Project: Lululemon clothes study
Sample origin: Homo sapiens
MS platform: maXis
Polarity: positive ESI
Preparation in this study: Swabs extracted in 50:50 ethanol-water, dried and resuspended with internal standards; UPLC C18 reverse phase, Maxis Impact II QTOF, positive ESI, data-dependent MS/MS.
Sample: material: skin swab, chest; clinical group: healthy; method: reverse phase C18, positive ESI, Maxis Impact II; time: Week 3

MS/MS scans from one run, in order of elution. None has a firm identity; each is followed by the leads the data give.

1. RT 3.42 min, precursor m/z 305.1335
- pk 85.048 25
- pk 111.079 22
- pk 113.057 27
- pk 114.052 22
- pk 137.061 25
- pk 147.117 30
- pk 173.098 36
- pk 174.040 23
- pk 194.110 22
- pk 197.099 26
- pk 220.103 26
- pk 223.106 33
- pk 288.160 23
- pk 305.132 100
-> Tentative composition C15H22NaO5+. Another ion of the same compound would help confirm this.

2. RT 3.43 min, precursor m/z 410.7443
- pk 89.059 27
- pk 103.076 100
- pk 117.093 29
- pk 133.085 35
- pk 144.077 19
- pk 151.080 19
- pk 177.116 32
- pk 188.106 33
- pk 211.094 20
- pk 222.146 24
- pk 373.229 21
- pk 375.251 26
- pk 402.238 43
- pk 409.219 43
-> By mass alone: 117.093 C6H13O2+, 89.059 C4H9O2+. No formula scored well. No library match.

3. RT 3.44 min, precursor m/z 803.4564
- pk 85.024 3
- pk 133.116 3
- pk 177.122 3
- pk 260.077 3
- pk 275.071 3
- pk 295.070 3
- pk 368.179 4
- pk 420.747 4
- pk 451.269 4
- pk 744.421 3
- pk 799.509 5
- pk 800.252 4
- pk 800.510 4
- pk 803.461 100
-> Tentative composition C35H72NaO18+. Another ion of the same compound would help confirm this.

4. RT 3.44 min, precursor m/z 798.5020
- pk 89.059 16 (C4H9O2+)
- pk 103.076 29 (C5H11O2+)
- pk 113.065 23
- pk 133.085 37 (C6H13O3+)
- pk 133.135 13
- pk 181.051 14 (C9H9O4+)
- pk 195.074 13
- pk 208.104 15
- pk 265.157 15 (C19H21O+)
- pk 289.182 14 (C18H25O3+)
- pk 347.117 13 (C11H23O12+)
- pk 418.125 18
- pk 485.197 16
- pk 798.509 100 (C35H76NO18+ (precursor))
-> Tentative composition C35H76NO18+. A better scan would help confirm this. Confidence 0.73.

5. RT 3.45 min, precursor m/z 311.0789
- pk 108.045 8 (C6H6NO+)
- pk 143.101 3
- pk 154.053 4
- pk 156.008 12
- pk 156.076 21 (C6H10N3O2+)
- pk 157.068 3 (C8H13OS+)
- pk 177.132 4
- pk 218.022 5
- pk 245.101 7 (C12H13N4O2+ loss of H2O2S)
- pk 275.200 5
- pk 293.215 4
- pk 309.129 9
- pk 309.169 4
- pk 311.081 100 (C12H15N4O4S+ (precursor))
-> Tentatively Sulfadimethoxine, COc1cc(NS(=O)(=O)c2ccc(N)cc2)nc(OC)n1 (C12H14N4O4S, [M+H]+). Class: Benzene and substituted derivatives. Confidence 0.58.
Chance of each structure for C12H14N4O4S [M+H]+: 0.58 Sulfadimethoxine, COc1cc(NS(=O)(=O)c2ccc(N)cc2)nc(OC)n1; 0.09 Sulfadoxine, COc1ncnc(NS(=O)(=O)c2ccc(N)cc2)c1OC; 0.08 sulphamoprine, COc1cc(OC)nc(NS(=O)(=O)c2ccc(N)cc2)n1; 0.25 other

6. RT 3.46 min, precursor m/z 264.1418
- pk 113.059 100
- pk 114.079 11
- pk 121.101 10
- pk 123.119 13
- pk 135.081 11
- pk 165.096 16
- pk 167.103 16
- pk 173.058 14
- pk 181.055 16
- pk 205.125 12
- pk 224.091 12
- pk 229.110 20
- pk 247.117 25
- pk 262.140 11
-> Precursor loses NH3 to 247.117. Candidate ion formulas, none certain: C11H22NO6+ (44% of fragment height). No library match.

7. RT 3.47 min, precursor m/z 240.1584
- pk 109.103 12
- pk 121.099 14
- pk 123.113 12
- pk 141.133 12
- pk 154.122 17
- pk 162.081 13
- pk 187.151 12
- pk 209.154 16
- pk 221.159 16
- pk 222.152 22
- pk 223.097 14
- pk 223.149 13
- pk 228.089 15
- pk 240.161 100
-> Tentative composition C13H22NO3+.

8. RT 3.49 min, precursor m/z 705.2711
- pk 137.058 11 (C8H9O2+)
- pk 163.081 13
- pk 181.048 100 (C9H9O4+)
- pk 182.053 14
- pk 183.053 13
- pk 199.057 31
- pk 221.099 8 (C9H17O6+)
- pk 221.121 8
- pk 327.157 14 (C20H23O4+)
- pk 343.100 26
- pk 346.199 8
- pk 361.111 9
- pk 369.170 9 (C22H25O5+)
- pk 432.155 9
-> C35H45O15+; most likely C35H44O15 as [M+H]+. No structure assigned. Class: Lignan glycosides. A better scan would help confirm this. Confidence 0.90.
Chance of each structure for C35H44O15 [M+H]+: 0.14 COc1cc(CC(CO)C(CO)Cc2ccc(OC3OC(COC(=O)c4cc(OC)c(O)c(OC)c4)C(O)C(O)C3O)c(OC)c2)ccc1O (in silico); 0.86 other

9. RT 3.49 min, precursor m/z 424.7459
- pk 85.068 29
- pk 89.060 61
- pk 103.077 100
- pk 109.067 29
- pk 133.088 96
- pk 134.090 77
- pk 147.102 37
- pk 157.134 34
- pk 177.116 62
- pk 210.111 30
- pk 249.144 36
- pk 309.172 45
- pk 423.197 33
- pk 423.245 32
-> By mass alone: 103.077 C5H11O2+, 89.060 C4H9O2+. No formula scored well. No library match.

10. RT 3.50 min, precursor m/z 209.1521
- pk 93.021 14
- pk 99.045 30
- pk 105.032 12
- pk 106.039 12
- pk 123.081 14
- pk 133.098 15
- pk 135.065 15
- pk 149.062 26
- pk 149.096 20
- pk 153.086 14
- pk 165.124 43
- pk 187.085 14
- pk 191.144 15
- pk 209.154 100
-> Tentative composition C13H21O2+.

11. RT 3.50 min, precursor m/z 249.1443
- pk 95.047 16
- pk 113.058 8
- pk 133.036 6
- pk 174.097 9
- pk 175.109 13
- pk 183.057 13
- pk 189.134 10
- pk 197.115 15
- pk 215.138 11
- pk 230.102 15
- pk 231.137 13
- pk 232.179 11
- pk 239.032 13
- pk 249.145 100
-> Tentative composition C13H22NaO3+. Another ion of the same compound would help confirm this.

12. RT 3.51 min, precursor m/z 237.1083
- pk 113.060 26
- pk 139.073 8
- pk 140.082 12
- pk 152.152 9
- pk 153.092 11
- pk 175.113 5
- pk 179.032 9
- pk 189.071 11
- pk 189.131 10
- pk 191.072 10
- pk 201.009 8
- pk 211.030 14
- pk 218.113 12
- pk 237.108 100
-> Tentative composition C11H18NaO4+. Another ion of the same compound would help confirm this.

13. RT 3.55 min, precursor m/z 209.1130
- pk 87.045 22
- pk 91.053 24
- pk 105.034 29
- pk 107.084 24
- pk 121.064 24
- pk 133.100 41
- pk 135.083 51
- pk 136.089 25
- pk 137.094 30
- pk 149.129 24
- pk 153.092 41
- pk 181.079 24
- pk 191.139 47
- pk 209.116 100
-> By mass alone: 87.045 C4H7O2+. No formula scored well. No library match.

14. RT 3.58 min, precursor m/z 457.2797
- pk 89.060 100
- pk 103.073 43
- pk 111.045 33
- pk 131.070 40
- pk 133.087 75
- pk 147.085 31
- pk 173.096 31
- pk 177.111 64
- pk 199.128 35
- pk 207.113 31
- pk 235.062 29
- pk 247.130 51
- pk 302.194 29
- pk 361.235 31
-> By mass alone: 89.060 C4H9O2+. No formula scored well. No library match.

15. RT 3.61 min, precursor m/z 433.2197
- pk 107.050 22 (C7H7O+)
- pk 131.049 17 (C9H7O+)
- pk 147.079 7 (C10H11O+)
- pk 173.060 13 (C11H9O2+)
- pk 181.053 8
- pk 187.110 17 (C13H15O+)
- pk 203.069 9 (C12H11O3+)
- pk 255.133 8
- pk 307.168 100 (C21H23O2+)
- pk 308.173 21
- pk 349.178 25 (C23H25O3+ loss of CH8O4)
- pk 361.180 20 (C24H25O3+ loss of H8O4)
- pk 362.182 12
- pk 379.188 15 (C24H27O4+ loss of 3 H2O)
-> C24H33O7+; most likely C24H32O7 as [M+H]+. No structure assigned. A better scan would help confirm this. Confidence 0.91.

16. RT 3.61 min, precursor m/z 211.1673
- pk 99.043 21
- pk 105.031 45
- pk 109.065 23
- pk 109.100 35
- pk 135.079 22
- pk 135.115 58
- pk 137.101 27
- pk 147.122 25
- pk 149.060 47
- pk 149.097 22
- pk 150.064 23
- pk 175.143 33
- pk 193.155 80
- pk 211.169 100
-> The ion is C13H23O2+. A better scan would help confirm this. Much of the strong signal is not assigned to this ion.

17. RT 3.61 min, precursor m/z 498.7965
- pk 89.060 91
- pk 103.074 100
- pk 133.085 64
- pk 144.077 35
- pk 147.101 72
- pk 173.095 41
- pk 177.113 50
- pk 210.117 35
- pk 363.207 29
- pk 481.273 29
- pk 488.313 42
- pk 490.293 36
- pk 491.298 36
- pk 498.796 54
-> By mass alone: 89.060 C4H9O2+. No formula scored well. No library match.

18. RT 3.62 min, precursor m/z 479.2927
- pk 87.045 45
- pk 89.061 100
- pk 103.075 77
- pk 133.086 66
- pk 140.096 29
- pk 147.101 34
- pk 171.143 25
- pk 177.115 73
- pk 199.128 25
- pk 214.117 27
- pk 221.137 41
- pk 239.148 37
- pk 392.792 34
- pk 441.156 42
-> By mass alone: 89.061 C4H9O2+, 87.045 C4H7O2+. No formula scored well. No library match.

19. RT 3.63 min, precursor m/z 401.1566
- pk 167.069 22 (C9H11O3+)
- pk 217.085 18 (C13H13O3+)
- pk 264.077 17
- pk 269.084 18 (C16H13O4+)
- pk 292.066 25
- pk 315.085 42 (C17H15O6+ loss of C5H10O)
- pk 330.107 49
- pk 336.100 23
- pk 343.115 18 (C19H19O6+ loss of C3H6O)
- pk 369.138 21 (C21H21O6+ loss of CH4O)
- pk 372.153 18
- pk 383.148 100 (C22H23O6+ loss of H2O)
- pk 384.156 22
- pk 401.161 32 (C22H25O7+ (precursor))
-> Tentative composition C22H25O7+. A better scan would help confirm this. Confidence 0.81.

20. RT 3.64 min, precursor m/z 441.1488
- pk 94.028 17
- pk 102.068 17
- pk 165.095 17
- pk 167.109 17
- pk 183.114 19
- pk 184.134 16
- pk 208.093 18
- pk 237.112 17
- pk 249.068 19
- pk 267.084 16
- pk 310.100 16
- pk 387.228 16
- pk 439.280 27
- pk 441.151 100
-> The ion is C22H26NaO8+. Another ion of the same compound would help confirm this.

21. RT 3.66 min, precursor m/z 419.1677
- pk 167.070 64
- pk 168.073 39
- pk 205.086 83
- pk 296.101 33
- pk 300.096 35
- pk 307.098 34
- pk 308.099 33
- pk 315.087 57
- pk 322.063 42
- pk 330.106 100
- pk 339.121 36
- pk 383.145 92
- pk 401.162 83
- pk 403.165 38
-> Tentative composition C22H27O8+. A better scan would help confirm this. Much of the strong signal is not assigned to this ion.

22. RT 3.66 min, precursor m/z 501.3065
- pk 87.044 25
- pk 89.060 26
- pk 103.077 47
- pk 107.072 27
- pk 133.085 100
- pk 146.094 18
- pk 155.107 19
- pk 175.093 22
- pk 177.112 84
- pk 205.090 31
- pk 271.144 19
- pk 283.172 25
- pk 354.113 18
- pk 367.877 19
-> By mass alone: 103.077 C5H11O2+, 89.060 C4H9O2+, 87.044 C4H7O2+. No formula scored well. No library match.

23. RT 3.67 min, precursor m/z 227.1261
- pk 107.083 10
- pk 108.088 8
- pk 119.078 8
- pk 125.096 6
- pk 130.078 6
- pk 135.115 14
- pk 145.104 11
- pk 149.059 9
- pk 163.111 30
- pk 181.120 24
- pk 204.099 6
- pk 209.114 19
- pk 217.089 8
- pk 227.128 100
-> Tentative composition C12H19O4+.

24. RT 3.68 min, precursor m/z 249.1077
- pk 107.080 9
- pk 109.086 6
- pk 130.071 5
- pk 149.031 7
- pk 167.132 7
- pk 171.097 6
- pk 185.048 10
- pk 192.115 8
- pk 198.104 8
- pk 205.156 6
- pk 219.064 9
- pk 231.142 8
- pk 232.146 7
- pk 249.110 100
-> The ion is C12H18NaO4+. Another ion of the same compound would help confirm this.

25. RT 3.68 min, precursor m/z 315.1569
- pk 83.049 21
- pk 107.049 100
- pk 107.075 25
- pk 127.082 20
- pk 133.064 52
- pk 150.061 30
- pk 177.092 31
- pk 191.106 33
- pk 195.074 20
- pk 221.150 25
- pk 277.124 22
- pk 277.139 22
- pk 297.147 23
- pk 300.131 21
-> Tentative composition C19H23O4+. Much of the strong signal is not assigned to this ion.

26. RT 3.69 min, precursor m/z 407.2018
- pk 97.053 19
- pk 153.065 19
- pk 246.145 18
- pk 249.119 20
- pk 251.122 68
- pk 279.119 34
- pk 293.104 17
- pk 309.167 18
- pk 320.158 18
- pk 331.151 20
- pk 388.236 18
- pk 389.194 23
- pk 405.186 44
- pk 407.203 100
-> Precursor loses H2O to 389.194. Candidate ion formulas, none certain: C17H31N2O9+ (78% of fragment height). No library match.

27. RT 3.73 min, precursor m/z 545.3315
- pk 89.060 74 (C4H9O2+)
- pk 103.075 75 (C5H11O2+)
- pk 117.090 35 (C6H13O2+)
- pk 133.085 89 (C6H13O3+)
- pk 133.107 23
- pk 155.101 23
- pk 177.111 100 (C8H17O4+)
- pk 192.125 22
- pk 221.144 24
- pk 235.168 25 (C15H23O2+)
- pk 255.117 23 (C20H15+)
- pk 415.246 24 (C25H35O5+)
- pk 529.309 27
- pk 542.814 23
-> Tentative composition C28H49O10+. Confidence 0.57.

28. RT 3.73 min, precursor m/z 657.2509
- pk 167.070 24 (C9H11O3+)
- pk 181.049 100 (C9H9O4+)
- pk 182.053 24
- pk 210.094 11
- pk 257.115 13 (C16H17O3+)
- pk 310.166 13
- pk 325.093 12 (C15H17O8+)
- pk 337.186 11 (C15H29O8+)
- pk 343.097 34 (C22H15O4+)
- pk 344.105 18
- pk 357.177 11 (C14H29O10+)
- pk 415.139 14 (C22H23O8+)
- pk 487.186 11 (C22H31O12+)
- pk 551.590 11
-> Tentative composition C34H41O13+. A better scan would help confirm this. Confidence 0.74.

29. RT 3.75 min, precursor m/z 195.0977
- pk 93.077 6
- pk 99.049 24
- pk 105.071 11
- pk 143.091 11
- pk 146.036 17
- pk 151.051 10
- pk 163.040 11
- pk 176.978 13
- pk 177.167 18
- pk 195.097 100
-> Tentative composition C9H16NaO3+. A better scan would help confirm this.
